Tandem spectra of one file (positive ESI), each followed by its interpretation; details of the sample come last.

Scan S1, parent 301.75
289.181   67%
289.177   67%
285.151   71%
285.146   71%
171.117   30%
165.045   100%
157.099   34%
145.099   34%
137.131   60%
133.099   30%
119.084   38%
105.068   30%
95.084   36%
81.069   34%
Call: Formula: undetermined. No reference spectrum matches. Observed at 23.2 min.

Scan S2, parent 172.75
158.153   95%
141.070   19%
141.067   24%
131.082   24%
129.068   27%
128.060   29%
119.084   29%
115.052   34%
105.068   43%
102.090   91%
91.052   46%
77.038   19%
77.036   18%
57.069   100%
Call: Formula: undetermined. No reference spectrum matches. Observed at 23.2 min.

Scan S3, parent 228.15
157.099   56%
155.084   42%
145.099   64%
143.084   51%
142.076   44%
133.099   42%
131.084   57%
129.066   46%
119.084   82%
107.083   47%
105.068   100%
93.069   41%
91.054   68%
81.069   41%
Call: Formula: undetermined. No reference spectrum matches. Observed at 23.2 min.

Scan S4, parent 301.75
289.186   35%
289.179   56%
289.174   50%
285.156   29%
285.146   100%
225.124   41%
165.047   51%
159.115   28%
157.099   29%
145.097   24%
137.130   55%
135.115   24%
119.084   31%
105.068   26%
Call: Formula: undetermined. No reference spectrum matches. Observed at 23.2 min.

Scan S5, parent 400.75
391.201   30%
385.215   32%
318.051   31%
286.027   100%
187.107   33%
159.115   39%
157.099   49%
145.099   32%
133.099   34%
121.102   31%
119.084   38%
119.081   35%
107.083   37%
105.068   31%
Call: Formula: undetermined. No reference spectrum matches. Observed at 23.2 min.

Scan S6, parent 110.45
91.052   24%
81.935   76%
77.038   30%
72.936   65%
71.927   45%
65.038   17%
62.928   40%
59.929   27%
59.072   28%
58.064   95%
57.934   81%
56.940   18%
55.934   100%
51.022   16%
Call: Formula: undetermined. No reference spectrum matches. Observed at 23.3 min.

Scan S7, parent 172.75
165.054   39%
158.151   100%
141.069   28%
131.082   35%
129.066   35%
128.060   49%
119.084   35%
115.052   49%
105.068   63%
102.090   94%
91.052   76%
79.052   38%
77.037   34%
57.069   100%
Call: Formula: undetermined. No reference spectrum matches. Observed at 23.3 min.

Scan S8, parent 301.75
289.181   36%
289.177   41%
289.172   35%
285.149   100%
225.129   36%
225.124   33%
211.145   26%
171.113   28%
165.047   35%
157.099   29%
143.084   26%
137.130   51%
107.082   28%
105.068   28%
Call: Formula: undetermined. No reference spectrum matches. Observed at 23.3 min.

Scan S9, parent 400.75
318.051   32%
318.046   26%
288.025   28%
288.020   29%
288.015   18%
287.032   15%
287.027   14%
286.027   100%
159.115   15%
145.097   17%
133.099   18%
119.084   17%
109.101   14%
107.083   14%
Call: Formula: undetermined. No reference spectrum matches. Observed at 23.3 min.

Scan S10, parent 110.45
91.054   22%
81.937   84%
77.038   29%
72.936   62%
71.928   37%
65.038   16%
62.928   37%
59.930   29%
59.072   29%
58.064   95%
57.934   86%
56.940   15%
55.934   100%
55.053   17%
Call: Formula: undetermined. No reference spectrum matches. Observed at 23.3 min.

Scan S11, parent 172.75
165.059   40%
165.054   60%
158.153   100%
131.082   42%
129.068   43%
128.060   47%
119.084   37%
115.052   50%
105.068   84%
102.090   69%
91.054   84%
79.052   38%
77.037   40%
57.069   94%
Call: Formula: undetermined. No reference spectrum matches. Observed at 23.3 min.

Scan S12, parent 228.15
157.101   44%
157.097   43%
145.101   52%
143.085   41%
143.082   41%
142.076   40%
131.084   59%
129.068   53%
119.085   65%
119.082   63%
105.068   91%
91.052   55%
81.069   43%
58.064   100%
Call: Low-mass fragments fit 119.085 C9H11+. Formula: undetermined. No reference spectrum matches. Observed at 23.3 min.

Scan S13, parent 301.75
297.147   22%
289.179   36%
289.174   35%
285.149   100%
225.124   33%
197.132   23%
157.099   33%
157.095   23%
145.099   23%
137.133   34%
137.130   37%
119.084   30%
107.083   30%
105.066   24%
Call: Formula: undetermined. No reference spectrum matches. Observed at 23.3 min.

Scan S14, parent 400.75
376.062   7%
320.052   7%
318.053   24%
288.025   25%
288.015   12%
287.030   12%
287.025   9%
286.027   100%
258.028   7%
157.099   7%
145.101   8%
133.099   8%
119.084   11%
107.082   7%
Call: Low-mass fragments fit 107.082 C3H11N2O2+. Formula: undetermined. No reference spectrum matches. Observed at 23.3 min.

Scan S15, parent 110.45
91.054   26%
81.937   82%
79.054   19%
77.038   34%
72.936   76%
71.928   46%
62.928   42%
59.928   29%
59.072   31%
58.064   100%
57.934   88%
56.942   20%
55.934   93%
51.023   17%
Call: Formula: undetermined. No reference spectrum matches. Observed at 23.3 min.

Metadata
Organism listed for the study: Water
Preparation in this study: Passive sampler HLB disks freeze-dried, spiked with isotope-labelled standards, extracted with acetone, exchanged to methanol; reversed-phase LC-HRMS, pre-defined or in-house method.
Method: in-house method, reversed-phase LC-HRMS
Material: river water passive sampler extract
Accession: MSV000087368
